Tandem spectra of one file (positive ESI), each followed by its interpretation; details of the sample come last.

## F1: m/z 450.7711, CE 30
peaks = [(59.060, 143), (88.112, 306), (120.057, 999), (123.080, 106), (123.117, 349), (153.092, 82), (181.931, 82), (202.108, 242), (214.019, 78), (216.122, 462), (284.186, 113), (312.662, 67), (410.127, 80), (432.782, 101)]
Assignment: Low-mass fragments fit 123.117 C9H15+, 123.080 C8H11O+, 88.112 C5H14N+, 59.060 C2H7N2+. Formula: undetermined. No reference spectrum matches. The spectrum may be mixed. Eluted at 4.2 min.

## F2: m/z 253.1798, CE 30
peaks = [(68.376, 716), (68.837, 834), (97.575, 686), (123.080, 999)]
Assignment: The ion is C15H25O3+. This scan alone may not settle the call. Much of the strong signal is not assigned to this ion. The spectrum may be mixed. Eluted at 4.1 min.

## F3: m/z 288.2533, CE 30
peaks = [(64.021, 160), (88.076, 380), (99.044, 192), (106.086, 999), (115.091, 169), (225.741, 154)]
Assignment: Tentatively Lauryl diethanolamide, CCCCCCCCCCCC(=O)N(CCO)CCO or a related isomer (C16H33NO3, [M+H]+). Eluted at 4.2 min.
Assigned peaks: 106.086: C4H12NO2+; 99.044: C5H7O2+; 88.076: C4H10NO+
Ranked candidates for C16H33NO3 [M+H]+: 0.56 Lauryl diethanolamide, CCCCCCCCCCCC(=O)N(CCO)CCO; 0.44 other

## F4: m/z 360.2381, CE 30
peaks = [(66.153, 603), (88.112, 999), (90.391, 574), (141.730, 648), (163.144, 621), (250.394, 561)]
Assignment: Tentative composition C18H34NO6+. This scan alone may not settle the call. Much of the strong signal is not assigned to this ion. The spectrum may be mixed. Eluted at 4.2 min.

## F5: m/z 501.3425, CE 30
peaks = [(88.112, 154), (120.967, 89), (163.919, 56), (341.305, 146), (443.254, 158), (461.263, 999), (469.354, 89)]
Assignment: The ion is C27H49O8+. This scan alone may not settle the call. Much of the strong signal is not assigned to this ion. Eluted at 4.1 min.

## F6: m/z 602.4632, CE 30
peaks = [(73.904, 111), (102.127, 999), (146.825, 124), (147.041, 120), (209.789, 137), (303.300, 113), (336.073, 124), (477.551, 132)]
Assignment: Low-mass fragments fit 102.127 C6H16N+. Formula candidates: C33H64NO8+, score 0.10. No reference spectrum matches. Eluted at 4.1 min.

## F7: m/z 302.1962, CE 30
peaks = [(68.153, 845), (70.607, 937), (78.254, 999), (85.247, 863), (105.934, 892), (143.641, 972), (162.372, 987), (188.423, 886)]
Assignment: Tentative composition C15H28NO5+. This scan alone may not settle the call. Much of the strong signal is not assigned to this ion. Eluted at 4.1 min.

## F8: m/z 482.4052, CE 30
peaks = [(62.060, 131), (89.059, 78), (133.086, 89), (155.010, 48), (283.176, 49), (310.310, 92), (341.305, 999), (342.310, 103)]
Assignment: The ion is C25H56NO7+. This scan alone may not settle the call. Much of the strong signal is not assigned to this ion. The spectrum may be mixed. Eluted at 4.2 min.

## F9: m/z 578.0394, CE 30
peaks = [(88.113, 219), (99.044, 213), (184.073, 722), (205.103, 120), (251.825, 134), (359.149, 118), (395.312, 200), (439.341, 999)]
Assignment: Reads as multiply charged ion. Another ion of the same compound would help confirm this. The spectrum may be mixed. Eluted at 4.2 min.

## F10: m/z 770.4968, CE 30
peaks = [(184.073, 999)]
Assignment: C41H73NO10P+; most likely C41H72NO10P as [M+H]+. No structure assigned. Eluted at 4.1 min.
Assigned peaks: 184.073: C5H15NO4P+

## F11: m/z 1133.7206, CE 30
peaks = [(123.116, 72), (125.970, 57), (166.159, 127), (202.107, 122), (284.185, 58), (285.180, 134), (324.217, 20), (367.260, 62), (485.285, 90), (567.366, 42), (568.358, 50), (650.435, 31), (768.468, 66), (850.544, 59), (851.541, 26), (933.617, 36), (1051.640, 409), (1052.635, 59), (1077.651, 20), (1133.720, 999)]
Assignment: Low-mass fragments fit 166.159 C11H20N+, 123.116 C9H15+. Formula: undetermined. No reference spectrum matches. Eluted at 4.2 min.

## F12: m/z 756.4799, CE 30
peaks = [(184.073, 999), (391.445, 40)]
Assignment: Likely the lipid PS 34:4 (C40H70NO10P, [M+H]+). Eluted at 4.2 min.
Assigned peaks: 184.073: C5H15NO4P+

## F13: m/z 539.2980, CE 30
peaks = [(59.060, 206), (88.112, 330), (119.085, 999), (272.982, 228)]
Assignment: Tentatively 2,3-diacetyloxypropyl 9-acetyloxyoctadecanoate, CCCCCCCCCC(CCCCCCCC(=O)OCC(COC(C)=O)OC(C)=O)OC(C)=O or a related isomer (C27H48O8, [M+K]+). Another ion of the same compound would help confirm this. Eluted at 4.1 min.
Assigned peaks: 119.085: C9H11+

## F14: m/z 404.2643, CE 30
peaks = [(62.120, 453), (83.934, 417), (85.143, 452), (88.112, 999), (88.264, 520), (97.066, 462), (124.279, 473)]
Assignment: Tentative composition C20H38NO7+. This scan alone may not settle the call. Much of the strong signal is not assigned to this ion. Eluted at 4.1 min.

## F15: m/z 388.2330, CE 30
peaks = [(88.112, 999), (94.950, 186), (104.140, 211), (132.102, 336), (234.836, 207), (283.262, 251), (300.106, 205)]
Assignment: Low-mass fragments fit 132.102 C6H14NO2+, 88.112 C5H14N+. Formula: undetermined. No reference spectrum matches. The spectrum may be mixed. Eluted at 4.2 min.

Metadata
Species: Caenorhabditis elegans
Mass spectrometer: Thermo Orbitrap ID-X Tribrid
Study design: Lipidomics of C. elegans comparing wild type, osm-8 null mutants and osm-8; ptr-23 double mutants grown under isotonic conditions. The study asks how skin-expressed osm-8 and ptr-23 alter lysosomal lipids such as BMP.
Method: positive mode lipidomics, C18
Material: whole worms (day 1 adults)
Genotype: osm-8(dr170) mutant
Time: day 1 adult
Medium: NGM plates with OP50, 51 mM NaCl
Study: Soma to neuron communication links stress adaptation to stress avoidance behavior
